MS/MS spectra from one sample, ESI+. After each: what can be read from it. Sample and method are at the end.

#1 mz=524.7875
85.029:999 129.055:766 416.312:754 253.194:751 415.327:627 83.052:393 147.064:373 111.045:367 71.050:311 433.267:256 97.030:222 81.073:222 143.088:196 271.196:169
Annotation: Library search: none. No confident formula. Small ions: 97.030 C5H5O2+, 85.029 C4H5O2+, 71.050 C4H7O+. Eluted at 7.4 min.

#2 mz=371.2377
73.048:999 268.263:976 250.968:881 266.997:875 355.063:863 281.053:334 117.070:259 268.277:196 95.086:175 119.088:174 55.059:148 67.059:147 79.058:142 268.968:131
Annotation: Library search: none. No confident formula. Small ions: 117.070 C9H9+, 95.086 C7H11+. Eluted at 7.2 min.

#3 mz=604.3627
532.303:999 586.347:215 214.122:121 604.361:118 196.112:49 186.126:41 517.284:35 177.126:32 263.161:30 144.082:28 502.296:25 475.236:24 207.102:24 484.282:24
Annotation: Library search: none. Tentative formulas, best first: C30H55NO9P+ (score 0.13, explains 100%); C37H50NO6+ (score 0.13, explains 100%). Precursor loses H2O to 586.347. Eluted at 7.5 min.

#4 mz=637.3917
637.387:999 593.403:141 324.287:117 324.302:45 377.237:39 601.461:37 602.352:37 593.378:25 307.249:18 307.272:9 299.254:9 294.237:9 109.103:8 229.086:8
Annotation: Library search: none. No confident formula. Precursor loses H2O + NH3 to 602.352, CO2 to 593.403. Small ions: 109.103 C8H13+. Eluted at 7.7 min.

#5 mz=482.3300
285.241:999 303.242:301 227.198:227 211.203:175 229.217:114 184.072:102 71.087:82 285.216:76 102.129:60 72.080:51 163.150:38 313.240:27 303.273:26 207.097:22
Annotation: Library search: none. No confident formula. Small ions: 102.129 C6H16N+, 72.080 C4H10N+, 71.087 C5H11+. Eluted at 7.6 min.

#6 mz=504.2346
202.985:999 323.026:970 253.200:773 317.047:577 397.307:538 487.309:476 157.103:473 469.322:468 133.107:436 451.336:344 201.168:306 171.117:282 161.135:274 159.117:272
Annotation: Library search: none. No confident formula. Small ions: 171.117 C13H15+. Eluted at 7.5 min.

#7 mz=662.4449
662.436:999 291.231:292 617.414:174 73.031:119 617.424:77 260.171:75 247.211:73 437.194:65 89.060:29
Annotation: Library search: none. No confident formula. Precursor loses CH3NO to 617.424. Small ions: 89.060 C4H9O2+. Eluted at 7.7 min.

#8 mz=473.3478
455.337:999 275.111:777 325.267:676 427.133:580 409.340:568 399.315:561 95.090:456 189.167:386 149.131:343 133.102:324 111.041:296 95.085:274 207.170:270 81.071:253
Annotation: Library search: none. No confident formula. Precursor loses H2O to 455.337. Small ions: 81.071 C6H9+. Eluted at 7.5 min.

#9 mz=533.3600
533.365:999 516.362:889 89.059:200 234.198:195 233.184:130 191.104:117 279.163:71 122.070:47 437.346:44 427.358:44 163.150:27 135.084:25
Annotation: Likely formula C26H54O9 ([M+Na]+, ion C26H54NaO9+). This ion alone may not settle the call. Eluted at 7.2 min.
Assigned peaks: m/z 89.059 C4H9O2+ | m/z 437.346 C23H49O7+ (loss of C3H5NaO2) | m/z 533.365 C26H54NaO9+ (precursor)

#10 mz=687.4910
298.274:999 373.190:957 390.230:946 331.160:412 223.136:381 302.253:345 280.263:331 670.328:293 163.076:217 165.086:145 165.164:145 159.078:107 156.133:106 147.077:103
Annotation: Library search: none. No confident formula. Small ions: 165.164 C12H21+. Eluted at 7.6 min.

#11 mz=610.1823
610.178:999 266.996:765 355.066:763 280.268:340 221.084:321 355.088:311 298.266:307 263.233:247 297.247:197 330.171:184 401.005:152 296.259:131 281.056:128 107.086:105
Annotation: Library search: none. No confident formula. Small ions: 107.086 C8H11+. Eluted at 7.6 min.

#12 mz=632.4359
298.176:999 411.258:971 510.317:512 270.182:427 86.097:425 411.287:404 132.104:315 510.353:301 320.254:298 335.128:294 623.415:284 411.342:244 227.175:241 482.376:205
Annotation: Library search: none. No confident formula. Small ions: 86.097 C5H12N+. Often a marker: 86.097 (leucine or isoleucine immonium); isomers are possible. Eluted at 7.5 min.

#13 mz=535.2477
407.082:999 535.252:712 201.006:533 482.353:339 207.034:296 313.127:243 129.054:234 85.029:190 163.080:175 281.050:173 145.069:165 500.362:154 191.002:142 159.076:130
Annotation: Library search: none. No confident formula. Small ions: 85.029 C4H5O2+. Eluted at 7.4 min.

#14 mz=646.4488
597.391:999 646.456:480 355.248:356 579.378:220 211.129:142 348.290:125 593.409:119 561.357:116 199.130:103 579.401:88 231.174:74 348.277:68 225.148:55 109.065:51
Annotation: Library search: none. Tentative formulas, best first: C41H60NO5+ (score 0.13, explains 88%). Eluted at 7.3 min.

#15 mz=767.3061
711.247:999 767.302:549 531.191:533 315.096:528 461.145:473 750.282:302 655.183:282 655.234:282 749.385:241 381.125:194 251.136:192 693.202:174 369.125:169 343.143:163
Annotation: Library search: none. No confident formula. Precursor loses NH3 to 750.282, C4H8 to 711.247. Eluted at 7.3 min.

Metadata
Source given for the study: unidentified soil organisms
MS platform: TripleTOF 5600
Sample: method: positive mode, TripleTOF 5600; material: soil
Data set: Nitrogen deposition soil samples
MassIVE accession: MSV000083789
